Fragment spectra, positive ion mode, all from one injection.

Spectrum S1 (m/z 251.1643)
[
95.0860(7) = C7H11+,
125.0599(7) = C7H9O2+,
195.1168(11),
209.0960(7),
209.1326(15),
223.1120(10),
223.1481(11),
233.1535(11) = C15H21O2+,
236.1197(10),
251.1643(100) = precursor
]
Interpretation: Composition C15H23O3+; not identified further. (p = 0.99). RT 11.8 min.

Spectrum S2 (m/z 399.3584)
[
95.0861(7) = C7H11+,
171.1171(7) = C13H15+,
237.1276(7),
296.2949(100) = C19H38NO+,
321.1851(6),
339.1958(11),
367.1907(10),
381.2059(11),
381.2427(7),
381.3185(11)
]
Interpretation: C23H47N2O3+; most likely C23H46N2O3 as [M+H]+. No structure assigned. (p = 0.81). RT 11.8 min.
Ranked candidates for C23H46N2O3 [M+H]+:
- pendecamaine, CCCCCCCCCCCCCCCC(=O)NCCC[N+](C)(C)CC(=O)[O-]: 0.50
- not listed: 0.50

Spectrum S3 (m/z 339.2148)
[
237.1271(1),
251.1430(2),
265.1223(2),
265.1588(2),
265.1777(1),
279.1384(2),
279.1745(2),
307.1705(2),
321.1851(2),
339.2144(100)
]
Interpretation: Reads as calcium adduct ion (CaC17H35N2S+). (p = 0.52). RT 11.9 min.

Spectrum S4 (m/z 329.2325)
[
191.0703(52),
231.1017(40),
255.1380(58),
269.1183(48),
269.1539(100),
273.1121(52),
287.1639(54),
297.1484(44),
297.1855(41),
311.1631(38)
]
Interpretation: Unassigned. RT 11.9 min.

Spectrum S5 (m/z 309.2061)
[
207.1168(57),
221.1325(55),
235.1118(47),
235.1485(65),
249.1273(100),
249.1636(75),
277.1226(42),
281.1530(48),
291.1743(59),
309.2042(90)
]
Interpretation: Best ion formula, uncertain: C18H29O4+. This ion alone may not settle the call. RT 12.0 min.

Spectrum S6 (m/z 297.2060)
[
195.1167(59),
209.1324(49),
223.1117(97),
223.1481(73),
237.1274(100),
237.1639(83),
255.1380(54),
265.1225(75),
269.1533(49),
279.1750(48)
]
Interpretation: Best ion formula, uncertain: C17H29O4+. This ion alone may not settle the call. RT 12.0 min.

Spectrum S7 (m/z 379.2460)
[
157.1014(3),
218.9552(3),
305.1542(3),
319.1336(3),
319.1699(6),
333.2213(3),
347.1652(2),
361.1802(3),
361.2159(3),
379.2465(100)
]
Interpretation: Best ion formula, uncertain: C20H36NaO5+. A better scan would help confirm this. RT 12.0 min.

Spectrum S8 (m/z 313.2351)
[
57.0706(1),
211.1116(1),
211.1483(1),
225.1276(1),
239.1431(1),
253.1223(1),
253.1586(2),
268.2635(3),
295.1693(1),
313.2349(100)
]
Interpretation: Fragments with one fitting formula: 57.0706 C4H9+. RT 12.0 min.

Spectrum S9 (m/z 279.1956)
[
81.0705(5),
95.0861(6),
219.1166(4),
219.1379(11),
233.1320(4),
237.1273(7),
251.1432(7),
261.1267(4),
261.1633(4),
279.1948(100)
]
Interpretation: Composition C17H27O3+; not identified further. A better scan would help confirm this. RT 12.0 min.

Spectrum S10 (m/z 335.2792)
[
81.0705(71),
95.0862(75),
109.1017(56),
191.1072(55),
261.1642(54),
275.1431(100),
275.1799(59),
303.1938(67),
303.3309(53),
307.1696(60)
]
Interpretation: Best ion formula, uncertain: C18H39O5+. The call may need more than this one scan. RT 12.0 min.

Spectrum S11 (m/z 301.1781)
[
171.1169(2) = C13H15+,
185.1327(2) = C14H17+,
213.1275(2) = C15H17O+,
227.1433(2) = C16H19O+,
227.1793(2) = C17H23+,
241.1225(3),
241.1589(3) = C17H21O+,
241.1955(2),
283.1696(2),
301.1780(100) = precursor
]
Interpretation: Best ion formula, uncertain: C17H26NaO3+. This ion alone may not settle the call. (p = 0.87). RT 12.0 min.

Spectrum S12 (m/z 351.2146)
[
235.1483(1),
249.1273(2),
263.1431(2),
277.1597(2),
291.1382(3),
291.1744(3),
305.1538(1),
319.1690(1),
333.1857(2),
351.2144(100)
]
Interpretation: Best ion formula, uncertain: C18H32NaO5+. The call may need more than this one scan. RT 12.1 min.

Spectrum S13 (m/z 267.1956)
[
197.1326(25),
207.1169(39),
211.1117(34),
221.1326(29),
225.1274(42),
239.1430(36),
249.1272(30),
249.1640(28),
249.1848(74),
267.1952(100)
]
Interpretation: C16H27O3+; most likely C16H26O3 as [M+H]+. No structure assigned. RT 12.1 min.

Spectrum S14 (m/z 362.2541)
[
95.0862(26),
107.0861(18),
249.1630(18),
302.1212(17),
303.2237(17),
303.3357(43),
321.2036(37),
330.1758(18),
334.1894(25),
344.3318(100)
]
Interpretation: Fragments with one fitting formula: 107.0861 C8H11+, 95.0862 C7H11+. RT 12.1 min.

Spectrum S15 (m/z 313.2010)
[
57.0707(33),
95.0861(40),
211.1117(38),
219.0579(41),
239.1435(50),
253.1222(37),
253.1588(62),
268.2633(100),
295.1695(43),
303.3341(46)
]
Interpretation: Best ion formula, uncertain: C17H29O5+. RT 12.1 min.

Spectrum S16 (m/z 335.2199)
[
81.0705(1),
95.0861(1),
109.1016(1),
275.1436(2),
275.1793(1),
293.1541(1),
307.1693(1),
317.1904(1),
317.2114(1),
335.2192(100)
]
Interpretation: Best ion formula, uncertain: C18H32NaO4+. This ion alone may not settle the call. RT 12.2 min.

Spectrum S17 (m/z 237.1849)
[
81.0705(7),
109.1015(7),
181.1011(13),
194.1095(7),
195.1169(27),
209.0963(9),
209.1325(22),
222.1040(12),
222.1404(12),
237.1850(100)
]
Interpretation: C15H25O2+; most likely C15H24O2 as [M+H]+. No structure assigned. RT 12.2 min.

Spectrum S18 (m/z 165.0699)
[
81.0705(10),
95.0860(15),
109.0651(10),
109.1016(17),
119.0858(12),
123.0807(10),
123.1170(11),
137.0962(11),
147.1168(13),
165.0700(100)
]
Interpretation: No confident match or formula. RT 12.2 min.

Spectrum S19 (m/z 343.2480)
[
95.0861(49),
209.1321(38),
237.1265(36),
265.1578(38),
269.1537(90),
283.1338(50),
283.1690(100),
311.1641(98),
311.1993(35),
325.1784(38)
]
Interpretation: Fragments with one fitting formula: 95.0861 C7H11+. RT 12.2 min.

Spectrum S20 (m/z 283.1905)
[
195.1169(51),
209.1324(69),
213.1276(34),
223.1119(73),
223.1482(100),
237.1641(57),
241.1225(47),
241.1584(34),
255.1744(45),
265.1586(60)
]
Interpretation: Best ion formula, uncertain: C16H27O4+. This ion alone may not settle the call. RT 12.3 min.

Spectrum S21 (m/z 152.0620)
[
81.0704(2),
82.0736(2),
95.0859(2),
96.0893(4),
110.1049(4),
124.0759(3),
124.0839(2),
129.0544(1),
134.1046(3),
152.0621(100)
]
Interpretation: Unassigned. RT 12.3 min.

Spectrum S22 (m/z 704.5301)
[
60.0451(14) = C2H6NO+,
81.0704(7) = C6H9+,
109.1016(7) = C8H13+,
244.2273(12) = C14H30NO2+,
266.2844(32) = C18H36N+,
284.2949(57) = C18H38NO+,
460.3262(17),
492.4773(8) = C32H62NO2+,
510.4883(100) = C32H64NO3+,
528.4985(30) = C32H66NO4+
]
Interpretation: Tentatively Alpha-Galactouronosylceramide II, CCCCCCCCCCCCCCCC(O)C(COC1OC(C(=O)O)C(O)C(O)C1O)NC(=O)C(O)CCCCCCCCCCCC or a related isomer (C38H73NO10, [M+H]+). Likely class: Sphingolipids. (p = 0.68). RT 12.3 min.
Ranked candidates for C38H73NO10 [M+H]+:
- Alpha-Galactouronosylceramide II, CCCCCCCCCCCCCCCC(O)C(COC1OC(C(=O)O)C(O)C(O)C1O)NC(=O)C(O)CCCCCCCCCCCC: 0.68
- not listed: 0.32

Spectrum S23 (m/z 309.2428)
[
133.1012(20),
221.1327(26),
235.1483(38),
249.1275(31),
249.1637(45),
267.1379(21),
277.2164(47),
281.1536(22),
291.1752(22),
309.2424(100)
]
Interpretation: Best ion formula, uncertain: C19H33O3+. RT 12.3 min.

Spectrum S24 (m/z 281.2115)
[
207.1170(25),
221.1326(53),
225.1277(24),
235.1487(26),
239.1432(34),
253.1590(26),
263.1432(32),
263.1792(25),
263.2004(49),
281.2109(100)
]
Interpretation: Composition C17H29O3+; not identified further. RT 12.4 min.

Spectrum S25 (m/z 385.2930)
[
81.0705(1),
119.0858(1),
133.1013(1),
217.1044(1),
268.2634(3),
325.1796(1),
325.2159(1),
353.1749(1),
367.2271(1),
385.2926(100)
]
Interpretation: Fragments with one fitting formula: 133.1013 C10H13+, 119.0858 C9H11+, 81.0705 C6H9+. RT 12.4 min.

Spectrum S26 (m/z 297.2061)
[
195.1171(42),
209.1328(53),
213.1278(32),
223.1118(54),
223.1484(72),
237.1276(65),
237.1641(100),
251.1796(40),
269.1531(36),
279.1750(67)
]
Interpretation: Composition C17H29O4+; not identified further. This ion alone may not settle the call. RT 12.4 min.

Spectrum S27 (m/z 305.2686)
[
81.0705(43) = C6H9+,
91.0548(100) = C7H7+,
92.0581(39),
93.0704(34) = C7H9+,
95.0860(43) = C7H11+,
107.0860(50) = C8H11+,
109.1016(35) = C8H13+,
121.1014(73) = C9H13+,
135.1170(49) = C10H15+,
213.2410(63)
]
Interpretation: Best ion formula, uncertain: C17H37O4+. (p = 0.53). RT 12.5 min.

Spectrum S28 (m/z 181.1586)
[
93.0704(3) = C7H9+,
97.0653(6) = C6H9O+,
107.0860(5) = C8H11+,
111.0808(6) = C7H11O+,
116.9722(7),
121.1014(5) = C9H13+,
125.0964(4) = C8H13O+,
139.9879(6),
163.1482(6) = C12H19+,
181.1588(100) = precursor
]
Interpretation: Composition C12H21O+; not identified further. (p = 1.00). RT 12.5 min.

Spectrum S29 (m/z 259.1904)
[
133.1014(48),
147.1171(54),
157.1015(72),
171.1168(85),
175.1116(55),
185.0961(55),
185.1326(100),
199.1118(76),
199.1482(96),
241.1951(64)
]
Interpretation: C14H27O4+; most likely C14H26O4 as [M+H]+. No structure assigned. RT 12.5 min.

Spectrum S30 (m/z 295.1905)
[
57.0706(33) = C4H9+,
165.0911(92) = C10H13O2+,
179.1431(16) = C12H19O+,
221.1335(12),
221.1536(36) = C14H21O2+,
235.1487(17),
239.1278(20) = C13H19O4+,
277.1591(10),
277.2160(21),
295.1898(100) = precursor
]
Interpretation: C17H27O4+; most likely C17H26O4 as [M+H]+. No structure assigned. (p = 0.81). RT 12.5 min.

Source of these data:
Listed for the study as a whole: Synechococcus, environmental samples
Mass spectrometer: Orbitrap QExactive HF
Preparation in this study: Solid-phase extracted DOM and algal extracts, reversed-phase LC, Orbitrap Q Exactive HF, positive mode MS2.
This injection: material: marine DOM
Dataset: DOM Interlab-LCMS 2021 - lab15
MassIVE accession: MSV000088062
